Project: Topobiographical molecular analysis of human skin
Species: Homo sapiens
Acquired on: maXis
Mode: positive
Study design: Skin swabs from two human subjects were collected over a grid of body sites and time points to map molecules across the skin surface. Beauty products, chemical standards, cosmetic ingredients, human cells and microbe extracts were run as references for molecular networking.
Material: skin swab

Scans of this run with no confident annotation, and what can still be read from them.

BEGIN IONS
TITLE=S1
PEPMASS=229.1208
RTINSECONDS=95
229.118 31 C10H17N2O4+ precursor
227.172 5
227.085 6
214.106 6
211.106 11 C10H15N2O3+ (H2O lost)
211.073 6
210.159 6
204.997 6
197.135 7
193.083 6
192.074 6
191.174 6
191.108 6
186.956 12
186.016 7
184.116 13
183.112 100 C9H15N2O2+ (CH2O2 lost)
182.943 6
169.085 6 C9H13O3+ (CH4N2O lost)
169.046 6
168.060 6
167.064 10
163.940 14
155.117 8 C8H15N2O+ (C2H2O3 lost)
151.042 7
149.059 6 C9H9O2+ (CH8N2O2 lost)
145.929 6
136.933 6
132.100 8 C6H14NO2+ (C4H3NO2 lost)
119.089 5
118.084 43 C5H12NO2+
117.938 6
116.067 11
115.089 9
109.096 6
105.031 7 C7H5O+
END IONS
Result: [M+H]+ of C10H16N2O4; a weak lead is Pyroglutamylvaline, CC(C)C(NC(=O)C1CCC(=O)N1)C(=O)O or something close to it. (p = 0.58).
Chance of each structure for C10H16N2O4 [M+H]+: Pyroglutamylvaline, CC(C)C(NC(=O)C1CCC(=O)N1)C(=O)O (0.43); not listed (0.57)

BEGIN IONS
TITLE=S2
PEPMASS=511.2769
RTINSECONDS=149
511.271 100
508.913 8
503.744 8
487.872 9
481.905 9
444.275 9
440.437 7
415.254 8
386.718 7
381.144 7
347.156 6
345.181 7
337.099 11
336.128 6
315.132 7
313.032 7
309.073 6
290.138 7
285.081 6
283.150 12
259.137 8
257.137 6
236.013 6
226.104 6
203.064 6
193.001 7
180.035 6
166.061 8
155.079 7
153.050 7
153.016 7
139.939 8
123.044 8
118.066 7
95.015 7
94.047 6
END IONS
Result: Tentative composition C21H44NaO12+. This ion alone may not settle the call.

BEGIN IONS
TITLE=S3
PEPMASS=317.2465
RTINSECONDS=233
317.243 19 C16H33N2O4+ precursor
199.188 13
198.184 100 C12H24NO+ (*CCNC(=O)CCCCCCCCC)
150.062 3
149.059 9 C9H9O2+
146.078 4
105.032 4 C7H5O+
END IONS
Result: [M+H]+ of C16H32N2O4, probably 2-[2-(decanoylamino)ethyl-(2-hydroxyethyl)amino]acetic acid, CCCCCCCCCC(=O)NCCN(CCO)CC(=O)O. Likely class: Carboxylic acids and derivatives. (p = 0.74).
Chance of each structure for C16H32N2O4 [M+H]+: 2-[2-(decanoylamino)ethyl-(2-hydroxyethyl)amino]acetic acid, CCCCCCCCCC(=O)NCCN(CCO)CC(=O)O (0.74); not listed (0.26)

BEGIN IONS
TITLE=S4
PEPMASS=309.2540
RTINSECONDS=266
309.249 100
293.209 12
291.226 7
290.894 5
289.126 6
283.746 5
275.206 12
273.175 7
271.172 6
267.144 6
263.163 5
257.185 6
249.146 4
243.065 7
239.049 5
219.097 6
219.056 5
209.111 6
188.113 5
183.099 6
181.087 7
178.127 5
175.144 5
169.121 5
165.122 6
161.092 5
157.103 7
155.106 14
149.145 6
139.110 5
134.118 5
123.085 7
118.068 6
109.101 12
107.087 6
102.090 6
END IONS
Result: Tentative composition C16H34N2NaO2+. This ion alone may not settle the call.

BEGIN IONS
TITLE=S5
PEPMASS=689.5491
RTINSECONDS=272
367.255 5
347.280 4
346.275 25
345.274 100
325.109 2
306.673 2
302.265 2
287.263 3
228.219 4
227.219 10
226.215 86 C14H28NO+
120.064 2
END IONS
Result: Tentative composition C36H73N4O8+. Likely class: Carboxylic acids and derivatives. (p = 0.86).
Chance of each structure for C18H36N2O4 [2M+H]+: CCCCCCCCCCCC(=O)NCCN(CCO)CC(=O)O (0.30); not listed (0.70)

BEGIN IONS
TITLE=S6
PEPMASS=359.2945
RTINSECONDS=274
340.195 2
297.244 2
227.219 11
226.216 100 C14H28NO+
209.116 4
191.106 3
163.073 15 C10H11O2+
134.079 4 C5H12NO3+
105.033 10 C7H5O+
END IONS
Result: Tentative composition C19H39N2O4+. (p = 0.60)

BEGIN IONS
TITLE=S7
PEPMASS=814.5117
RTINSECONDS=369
532.842 2
443.212 3
421.224 35
417.267 4
416.265 30
415.336 2
407.777 3
404.744 2
401.311 3
400.245 8
399.244 25
393.210 2
365.137 3
355.233 2
341.263 42 C20H37O4+
338.315 3
337.313 14
336.309 100
321.288 4
320.290 10 C21H38NO+
319.282 68 C18H39O4+
315.236 3
283.265 3
276.155 2
275.214 3
269.189 2
265.162 3
227.205 3
199.072 8 C6H16O5P+
185.099 3
160.080 2
151.096 15 C6H15O4+
146.979 2
133.085 9 C6H13O3+
131.085 2
89.056 2
END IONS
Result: Tentative composition C36H82NO14P2+. This ion alone may not settle the call. (p = 0.64)

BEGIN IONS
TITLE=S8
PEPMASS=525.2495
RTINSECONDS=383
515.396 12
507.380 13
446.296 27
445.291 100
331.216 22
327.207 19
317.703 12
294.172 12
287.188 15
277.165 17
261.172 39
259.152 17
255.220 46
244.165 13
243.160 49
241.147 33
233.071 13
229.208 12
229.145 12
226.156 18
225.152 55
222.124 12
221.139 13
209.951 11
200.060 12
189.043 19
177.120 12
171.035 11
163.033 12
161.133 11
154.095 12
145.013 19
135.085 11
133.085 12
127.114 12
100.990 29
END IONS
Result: Tentative composition C22H46KO9S+. This ion alone may not settle the call.

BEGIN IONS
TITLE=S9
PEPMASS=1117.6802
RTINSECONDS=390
1025.638 6 C55H93O17+ (C3H8O3 lost)
1021.691 3
1020.681 6
576.289 4
575.284 30
570.267 4
569.267 16
553.298 7
489.310 7 C36H41O+
475.350 4
474.347 20
473.344 100
469.392 2
468.388 7
END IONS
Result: Tentative composition C58H101O20+.

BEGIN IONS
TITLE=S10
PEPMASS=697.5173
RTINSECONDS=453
697.508 18 C36H73O12+ precursor
695.970 2
694.372 7
693.369 8
415.338 5 C24H47O5+
371.320 3
328.751 2
327.284 4 C20H39O3+
312.293 3
311.293 12 C20H39O2+
309.193 3
285.268 4
284.263 20
283.262 100 C18H35O2+
265.163 3
233.175 3
227.195 3
221.137 3
177.111 4 C8H17O4+
175.094 2
133.084 10 C6H13O3+
END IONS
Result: [M+H]+ of C36H72O12; a weak lead is CCCCCCCCCCCCCCCC(=O)OCCOCCOCCOCCOCCOCCOCCOCCOCCOCCO or something close to it. (p = 0.59).
Chance of each structure for C36H72O12 [M+H]+: CCCCCCCCCCCCCCCC(=O)OCCOCCOCCOCCOCCOCCOCCOCCOCCOCCO (0.59); not listed (0.41)

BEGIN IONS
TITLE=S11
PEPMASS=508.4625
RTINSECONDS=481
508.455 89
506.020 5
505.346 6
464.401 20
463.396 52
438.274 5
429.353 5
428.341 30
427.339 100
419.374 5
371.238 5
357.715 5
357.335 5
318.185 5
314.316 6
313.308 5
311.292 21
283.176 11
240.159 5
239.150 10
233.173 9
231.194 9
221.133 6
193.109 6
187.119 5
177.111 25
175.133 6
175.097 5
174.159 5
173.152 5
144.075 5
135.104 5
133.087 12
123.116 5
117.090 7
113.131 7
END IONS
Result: Tentative composition C28H62NO6+.

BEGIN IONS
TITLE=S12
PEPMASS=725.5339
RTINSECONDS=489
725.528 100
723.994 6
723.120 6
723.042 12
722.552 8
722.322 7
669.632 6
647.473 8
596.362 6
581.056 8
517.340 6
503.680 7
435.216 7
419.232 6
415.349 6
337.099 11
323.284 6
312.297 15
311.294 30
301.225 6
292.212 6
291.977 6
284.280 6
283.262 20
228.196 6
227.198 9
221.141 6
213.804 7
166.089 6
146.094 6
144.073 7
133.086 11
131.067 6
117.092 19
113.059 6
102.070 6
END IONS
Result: Tentative composition C38H77O12+. A better scan would help confirm this.
